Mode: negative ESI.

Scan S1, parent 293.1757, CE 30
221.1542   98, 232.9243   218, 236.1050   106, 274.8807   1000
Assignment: Ion formula probably C17H25O4-. This spectrum alone may not be enough to confirm it. Some main peaks are unassigned, so the spectrum may be mixed. The spectrum may be mixed. RT 0.8 min.

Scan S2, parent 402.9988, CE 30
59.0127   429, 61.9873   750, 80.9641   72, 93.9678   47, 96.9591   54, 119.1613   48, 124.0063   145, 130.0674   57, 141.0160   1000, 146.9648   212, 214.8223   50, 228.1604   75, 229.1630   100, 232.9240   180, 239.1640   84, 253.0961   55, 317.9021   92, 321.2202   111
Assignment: Likely salt cluster ion: C8H15O12PNa3-. RT 1.0 min.

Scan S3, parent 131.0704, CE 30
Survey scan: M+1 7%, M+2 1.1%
85.0648   854 [C5H9O- (CH2O2 lost)], 131.0704   1000 [precursor]
Assignment: The ion is C6H11O3-. Likely class: Fatty Acyls. This scan alone may not settle the call. RT 1.9 min.

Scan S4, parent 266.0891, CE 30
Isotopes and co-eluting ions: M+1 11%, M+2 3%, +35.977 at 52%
134.0462   1000 [C5H4N5- deprotonated adenine], 266.0893   208 [precursor]
Assignment: Likely Adenosine, Nc1ncnc2c1ncn2C1OC(CO)C(O)C1O (C10H13N5O4, [M-H]-). RT 2.2 min.
Possible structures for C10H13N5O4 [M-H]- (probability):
0.79 Adenosine, Nc1ncnc2c1ncn2C1OC(CO)C(O)C1O
0.21 none of these

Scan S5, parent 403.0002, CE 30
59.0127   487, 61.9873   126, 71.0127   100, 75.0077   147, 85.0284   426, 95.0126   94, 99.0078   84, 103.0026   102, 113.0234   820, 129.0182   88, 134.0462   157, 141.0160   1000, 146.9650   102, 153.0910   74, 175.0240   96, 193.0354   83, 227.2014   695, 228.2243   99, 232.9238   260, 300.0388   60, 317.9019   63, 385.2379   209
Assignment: Likely salt cluster ion: C8H15O12PNa3-. This scan alone may not settle the call. RT 2.4 min.

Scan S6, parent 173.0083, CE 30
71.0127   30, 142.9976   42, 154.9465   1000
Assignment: Ion formula probably C6H5O6-. This spectrum alone may not be enough to confirm it. Some main peaks are unassigned, so the spectrum may be mixed. The spectrum may be mixed. RT 6.1 min.

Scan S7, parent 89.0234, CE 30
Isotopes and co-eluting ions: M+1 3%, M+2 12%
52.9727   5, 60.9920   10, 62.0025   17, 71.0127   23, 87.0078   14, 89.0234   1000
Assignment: Neutral losses: H2O to 71.0127, C2H4 to 60.9920. RT 6.7 min.

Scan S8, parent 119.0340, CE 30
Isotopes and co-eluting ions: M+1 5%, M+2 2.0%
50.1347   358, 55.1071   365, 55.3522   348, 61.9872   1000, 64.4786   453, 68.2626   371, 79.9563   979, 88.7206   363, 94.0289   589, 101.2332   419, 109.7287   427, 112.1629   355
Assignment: Ion formula probably C4H7O4-. This scan alone may not settle the call. Some main peaks are unassigned, so the spectrum may be mixed. RT 7.6 min.

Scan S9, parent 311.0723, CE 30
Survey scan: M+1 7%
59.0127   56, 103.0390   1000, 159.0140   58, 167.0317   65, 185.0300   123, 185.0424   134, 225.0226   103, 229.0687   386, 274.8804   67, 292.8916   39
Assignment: No annotation. RT 7.7 min.

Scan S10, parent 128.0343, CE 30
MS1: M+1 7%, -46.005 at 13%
57.0335   11 [C3H5O- (C2HNO2 lost)], 82.0287   22 [C4H4NO- (CH2O2 lost)], 122.1653   7, 128.0343   1000 [precursor]
Assignment: The ion is C5H6NO3-. Likely class: Carboxylic acids and derivatives. This scan alone may not settle the call. RT 8.7 min.

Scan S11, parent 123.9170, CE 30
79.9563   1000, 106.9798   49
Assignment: Reads as inorganic or metal-containing ion. The spectrum may be mixed. RT 10.1 min.

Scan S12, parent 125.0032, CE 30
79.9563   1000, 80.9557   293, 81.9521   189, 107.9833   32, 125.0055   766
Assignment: Reads as inorganic or metal-containing ion. The spectrum may be mixed. RT 10.1 min.

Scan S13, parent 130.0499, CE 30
69.0335   77 [C4H5O- (CH3NO2 lost)], 87.0441   1000 [C4H7O2- (HNCO lost)], 113.0233   113 [C5H5O3- (NH3 lost)], 130.0499   43 [precursor]
Assignment: Ion formula probably C5H8NO3-. Another ion of the same compound would help confirm this. The spectrum may be mixed. RT 10.7 min.

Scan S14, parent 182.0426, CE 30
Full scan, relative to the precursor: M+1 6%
72.0080   6 [C2H2NO2-], 86.9690   12 [NaO4- (C6H9N lost)], 112.0006   12 [C2H3NNaO3- (C4H6O lost)], 112.0393   7 [C5H6NO2- (CH3NaO2 lost)], 114.0550   122 [C5H8NO2- (CHNaO2 lost)], 154.0476   40 [C5H9NNaO3- (CO lost)], 156.0632   8, 182.0427   1000 [precursor]
Assignment: Likely formula C6H11NO4 ([M+Na-2H]-, ion C6H9NNaO4-). Another ion of the same compound would help confirm this. RT 11.1 min.

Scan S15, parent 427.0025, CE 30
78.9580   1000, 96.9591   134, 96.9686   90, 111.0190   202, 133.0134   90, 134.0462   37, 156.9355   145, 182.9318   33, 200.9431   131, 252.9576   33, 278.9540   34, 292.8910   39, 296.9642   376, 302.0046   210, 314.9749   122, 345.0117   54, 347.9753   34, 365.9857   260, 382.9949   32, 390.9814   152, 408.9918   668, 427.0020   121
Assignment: Reads as inorganic or metal-containing ion. RT 11.1 min.

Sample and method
Species: Mus musculus
MS platform: Thermo Q Exactive HF-X Orbitrap
This injection: method: HILIC negative mode; treatment: fasting 18 h; genotype: hepatic Pptc7 knockout; extract: acetonitrile/methanol/water 4/4/2; material: Liver; chromatography: HILIC; Merck ZIC-HILIC (2.1x100 mm, 3.5 μm)
Project: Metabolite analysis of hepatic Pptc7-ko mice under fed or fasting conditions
